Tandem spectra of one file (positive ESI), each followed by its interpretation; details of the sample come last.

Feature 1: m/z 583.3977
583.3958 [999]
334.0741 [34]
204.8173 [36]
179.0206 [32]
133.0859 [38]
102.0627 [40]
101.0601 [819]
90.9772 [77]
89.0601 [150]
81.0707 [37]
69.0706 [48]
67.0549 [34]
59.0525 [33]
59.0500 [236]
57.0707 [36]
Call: By mass alone: 101.0601 C5H9O2+, 89.0601 C4H9O2+, 69.0706 C5H9+. Formula: undetermined. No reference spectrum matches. RT 40.4 min.

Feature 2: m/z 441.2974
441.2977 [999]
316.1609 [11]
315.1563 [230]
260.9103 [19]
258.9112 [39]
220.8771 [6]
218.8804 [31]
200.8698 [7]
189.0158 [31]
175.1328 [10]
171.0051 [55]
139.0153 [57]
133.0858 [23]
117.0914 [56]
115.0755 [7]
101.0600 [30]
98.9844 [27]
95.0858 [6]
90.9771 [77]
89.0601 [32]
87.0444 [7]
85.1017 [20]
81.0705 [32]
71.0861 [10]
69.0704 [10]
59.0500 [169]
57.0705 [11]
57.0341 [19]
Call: Ion formula probably C26H42NaO4+. RT 40.6 min.
Peaks:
- 441.2977 C26H42NaO4+ (precursor)
- 189.0158 C8H6NaO4+
- 175.1328 C9H19O3+
- 117.0914 C6H13O2+
- 101.0600 C5H9O2+
- 85.1017 C6H13+
- 81.0705 C6H9+
- 71.0861 C5H11+
- 69.0704 C5H9+
- 59.0500 C3H7O+
- 57.0705 C4H9+
- 57.0341 C3H5O+

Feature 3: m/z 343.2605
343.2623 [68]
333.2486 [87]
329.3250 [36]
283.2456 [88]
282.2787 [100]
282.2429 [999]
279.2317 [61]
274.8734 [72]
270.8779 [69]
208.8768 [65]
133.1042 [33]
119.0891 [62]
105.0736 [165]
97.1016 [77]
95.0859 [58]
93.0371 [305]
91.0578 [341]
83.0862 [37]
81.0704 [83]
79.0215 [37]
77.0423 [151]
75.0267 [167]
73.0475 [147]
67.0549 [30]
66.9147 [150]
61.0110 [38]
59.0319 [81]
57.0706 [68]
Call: Ion formula probably C18H35N2O4+. Some main peaks are unassigned, so the spectrum may be mixed. RT 40.5 min.

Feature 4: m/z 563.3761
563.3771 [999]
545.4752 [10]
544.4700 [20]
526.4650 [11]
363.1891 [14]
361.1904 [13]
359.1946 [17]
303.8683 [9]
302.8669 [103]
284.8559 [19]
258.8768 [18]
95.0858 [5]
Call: Composition C27H56NaO10+; not identified further. This ion alone may not settle the call. RT 40.5 min.

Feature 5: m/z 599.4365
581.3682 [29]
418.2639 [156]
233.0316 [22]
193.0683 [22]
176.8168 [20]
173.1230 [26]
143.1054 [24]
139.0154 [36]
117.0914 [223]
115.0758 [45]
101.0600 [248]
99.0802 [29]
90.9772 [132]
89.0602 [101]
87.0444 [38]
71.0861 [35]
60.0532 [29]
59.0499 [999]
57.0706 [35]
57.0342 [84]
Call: Tentatively CC(O)COC(C)COC(C)COC(C)COC(C)COCC(C)OCC(C)OCC(C)OCC(C)OCC(C)O or a related isomer (C30H62O11, [M+H]+). RT 40.5 min.
Peaks:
- 117.0914 C6H13O2+
- 115.0758 C6H11O2+
- 101.0600 C5H9O2+
- 89.0602 C4H9O2+
- 59.0499 C3H7O+
- 57.0342 C3H5O+
Candidates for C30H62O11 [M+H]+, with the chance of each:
- PPG (10), CC(O)COC(C)COC(C)COC(C)COC(C)COC(C)COC(C)COC(C)COC(C)COC(C)CO (0.30)
- CC(O)COC(C)COC(C)COC(C)COC(C)COCC(C)OCC(C)OCC(C)OCC(C)OCC(C)O (0.13)
- other (0.57)

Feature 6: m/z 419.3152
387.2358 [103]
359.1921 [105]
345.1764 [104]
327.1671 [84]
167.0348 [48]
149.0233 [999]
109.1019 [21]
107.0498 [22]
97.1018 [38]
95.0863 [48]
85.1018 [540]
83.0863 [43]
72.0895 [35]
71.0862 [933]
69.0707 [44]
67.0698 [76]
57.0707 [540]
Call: Tentative formulas, best first: C26H43O4+, score 0.80. The first would be C26H42O4 as [M+H]+. Assuming C26H43O4+: assigned ions: 167.0348 C8H7O4+, 149.0233 C8H5O3+, 95.0863 C7H11+, 85.1018 C6H13+, 83.0863 C6H11+, 71.0862 C5H11+, 69.0707 C5H9+, 57.0707 C4H9+. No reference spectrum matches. RT 40.5 min.

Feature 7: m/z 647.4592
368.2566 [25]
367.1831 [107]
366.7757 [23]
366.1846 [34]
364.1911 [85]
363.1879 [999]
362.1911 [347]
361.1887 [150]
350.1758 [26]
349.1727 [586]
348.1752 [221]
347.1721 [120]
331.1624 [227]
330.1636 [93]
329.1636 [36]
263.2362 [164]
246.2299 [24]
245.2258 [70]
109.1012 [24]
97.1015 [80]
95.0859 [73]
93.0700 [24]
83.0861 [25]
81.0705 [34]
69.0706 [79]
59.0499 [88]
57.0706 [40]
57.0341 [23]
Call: By mass alone: 97.1015 C7H13+, 95.0859 C7H11+, 69.0706 C5H9+. Formula: undetermined. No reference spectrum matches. RT 40.5 min.

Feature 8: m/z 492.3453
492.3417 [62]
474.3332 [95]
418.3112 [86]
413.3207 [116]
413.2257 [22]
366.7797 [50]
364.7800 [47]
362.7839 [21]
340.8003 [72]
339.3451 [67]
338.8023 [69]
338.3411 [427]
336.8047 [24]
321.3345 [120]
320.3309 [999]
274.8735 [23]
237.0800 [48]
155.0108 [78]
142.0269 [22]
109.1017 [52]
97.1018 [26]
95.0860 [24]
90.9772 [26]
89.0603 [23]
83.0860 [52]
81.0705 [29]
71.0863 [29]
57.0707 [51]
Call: Composition C25H51NO6P+; not identified further. RT 40.5 min.

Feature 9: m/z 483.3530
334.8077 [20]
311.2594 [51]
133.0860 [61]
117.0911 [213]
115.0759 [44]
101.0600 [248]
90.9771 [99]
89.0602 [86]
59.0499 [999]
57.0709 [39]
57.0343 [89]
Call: Likely PPG (8), CC(O)COC(C)COC(C)COC(C)COC(C)COC(C)COC(C)COC(C)CO or a close isomer (C24H50O9, [M+H]+). Likely class: Organooxygen compounds. RT 40.5 min.
Peaks:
- 133.0860 C6H13O3+
- 117.0911 C6H13O2+
- 115.0759 C6H11O2+
- 101.0600 C5H9O2+
- 89.0602 C4H9O2+
- 59.0499 C3H7O+
- 57.0343 C3H5O+
Candidates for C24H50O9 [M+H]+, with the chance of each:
- PPG (8), CC(O)COC(C)COC(C)COC(C)COC(C)COC(C)COC(C)COC(C)CO (0.23)
- CC(O)COC(C)COC(C)COC(C)COCC(C)OCC(C)OCC(C)OCC(C)O (0.13)
- other (0.64)

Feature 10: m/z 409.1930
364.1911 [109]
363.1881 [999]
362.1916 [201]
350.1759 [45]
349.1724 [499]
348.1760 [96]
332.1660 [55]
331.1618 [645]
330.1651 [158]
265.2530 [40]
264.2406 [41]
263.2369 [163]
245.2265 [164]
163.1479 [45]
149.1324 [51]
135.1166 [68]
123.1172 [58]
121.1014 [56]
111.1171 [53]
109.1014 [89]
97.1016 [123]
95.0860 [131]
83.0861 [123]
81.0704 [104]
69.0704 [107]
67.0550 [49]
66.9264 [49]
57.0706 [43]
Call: Losses from the precursor: CH2O2 to 363.1881, C2H4O2 to 349.1724. By mass alone: 123.1172 C9H15+, 121.1014 C9H13+, 111.1171 C8H15+, 109.1014 C8H13+, 97.1016 C7H13+, 95.0860 C7H11+, 83.0861 C6H11+, 81.0704 C6H9+, 69.0704 C5H9+. Formula: undetermined. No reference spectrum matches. RT 40.4 min.

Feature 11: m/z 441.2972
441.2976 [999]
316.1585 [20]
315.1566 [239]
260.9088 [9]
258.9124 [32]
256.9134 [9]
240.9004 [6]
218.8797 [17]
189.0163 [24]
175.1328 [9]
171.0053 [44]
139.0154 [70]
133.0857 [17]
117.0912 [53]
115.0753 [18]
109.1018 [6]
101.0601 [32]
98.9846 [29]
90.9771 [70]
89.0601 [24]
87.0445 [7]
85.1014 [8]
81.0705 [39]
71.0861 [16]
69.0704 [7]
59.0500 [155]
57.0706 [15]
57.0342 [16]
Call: Ion formula probably C26H42NaO4+. RT 40.5 min.
Peaks:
- 441.2976 C26H42NaO4+ (precursor)
- 189.0163 C8H6NaO4+
- 117.0912 C6H13O2+
- 115.0753 C6H11O2+
- 101.0601 C5H9O2+
- 81.0705 C6H9+
- 71.0861 C5H11+
- 59.0500 C3H7O+
- 57.0706 C4H9+
- 57.0342 C3H5O+

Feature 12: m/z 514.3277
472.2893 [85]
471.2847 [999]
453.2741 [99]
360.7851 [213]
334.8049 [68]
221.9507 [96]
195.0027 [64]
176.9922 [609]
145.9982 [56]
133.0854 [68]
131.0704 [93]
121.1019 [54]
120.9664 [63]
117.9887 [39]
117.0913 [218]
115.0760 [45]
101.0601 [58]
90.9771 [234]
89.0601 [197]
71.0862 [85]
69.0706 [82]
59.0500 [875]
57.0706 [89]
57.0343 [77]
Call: Tentatively the lipid LPE O-20:2 (C25H50NO6P, [M+Na]+). RT 40.5 min.
Peaks:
- 471.2847 C23H45NaO6P+ (C2H5N lost)
- 453.2741 C23H43NaO5P+ (C2H7NO lost)
- 195.0027 C3H9NaO6P+
- 176.9922 C3H7NaO5P+
- 145.9982 C2H6NNaO3P+
- 131.0704 C6H11O3+
- 121.1019 C9H13+
- 117.0913 C6H13O2+
- 115.0760 C6H11O2+
- 101.0601 C5H9O2+
- 71.0862 C5H11+
- 69.0706 C5H9+
- 59.0500 C3H7O+
- 57.0706 C4H9+
- 57.0343 C3H5O+

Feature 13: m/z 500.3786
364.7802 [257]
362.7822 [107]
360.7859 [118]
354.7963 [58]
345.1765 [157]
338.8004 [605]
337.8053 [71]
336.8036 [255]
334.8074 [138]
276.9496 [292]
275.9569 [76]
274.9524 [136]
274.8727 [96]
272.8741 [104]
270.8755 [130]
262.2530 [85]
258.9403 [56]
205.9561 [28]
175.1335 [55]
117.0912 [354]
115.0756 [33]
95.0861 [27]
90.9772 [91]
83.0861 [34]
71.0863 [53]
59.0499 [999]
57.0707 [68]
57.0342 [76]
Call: Ion formula probably C24H54NO9+. This ion alone may not settle the call. Some main peaks are unassigned, so the spectrum may be mixed. RT 40.4 min.

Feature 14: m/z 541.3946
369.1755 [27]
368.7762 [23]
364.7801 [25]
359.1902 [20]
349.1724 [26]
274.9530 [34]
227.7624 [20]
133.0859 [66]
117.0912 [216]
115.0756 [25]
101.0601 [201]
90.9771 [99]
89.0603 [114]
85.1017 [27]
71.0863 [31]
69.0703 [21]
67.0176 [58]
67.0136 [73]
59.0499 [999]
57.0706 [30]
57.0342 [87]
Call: Tentatively PPG (9), CC(O)COC(C)COC(C)COC(C)COC(C)COC(C)COC(C)COC(C)COC(C)CO (C27H56O10, [M+H]+). Likely class: Organooxygen compounds. RT 40.5 min.
Peaks:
- 133.0859 C6H13O3+
- 117.0912 C6H13O2+
- 101.0601 C5H9O2+
- 89.0603 C4H9O2+
- 67.0176 C4H3O+
- 59.0499 C3H7O+
- 57.0342 C3H5O+
Candidates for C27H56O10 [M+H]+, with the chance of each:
- PPG (9), CC(O)COC(C)COC(C)COC(C)COC(C)COC(C)COC(C)COC(C)COC(C)CO (0.62)
- other (0.38)

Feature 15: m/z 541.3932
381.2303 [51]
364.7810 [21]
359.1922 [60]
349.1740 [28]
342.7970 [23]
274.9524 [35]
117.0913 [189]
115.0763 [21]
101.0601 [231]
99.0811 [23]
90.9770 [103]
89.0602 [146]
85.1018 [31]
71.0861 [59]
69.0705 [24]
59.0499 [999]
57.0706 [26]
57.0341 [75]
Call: Tentatively PPG (9), CC(O)COC(C)COC(C)COC(C)COC(C)COC(C)COC(C)COC(C)COC(C)CO (C27H56O10, [M+H]+). Likely class: Organooxygen compounds. RT 40.4 min.
Peaks:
- 359.1922 C14H31O10+
- 117.0913 C6H13O2+
- 101.0601 C5H9O2+
- 89.0602 C4H9O2+
- 71.0861 C5H11+
- 59.0499 C3H7O+
- 57.0341 C3H5O+
Candidates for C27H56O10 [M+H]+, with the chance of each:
- PPG (9), CC(O)COC(C)COC(C)COC(C)COC(C)COC(C)COC(C)COC(C)COC(C)CO (0.62)
- other (0.38)

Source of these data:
Organism or sample type: Bathymodiolus gladius
Instrument: Q Exactive
Preparation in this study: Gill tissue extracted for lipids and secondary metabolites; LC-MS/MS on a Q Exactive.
Material: gill tissue
Data set: Bathymodiolus comp
Accession: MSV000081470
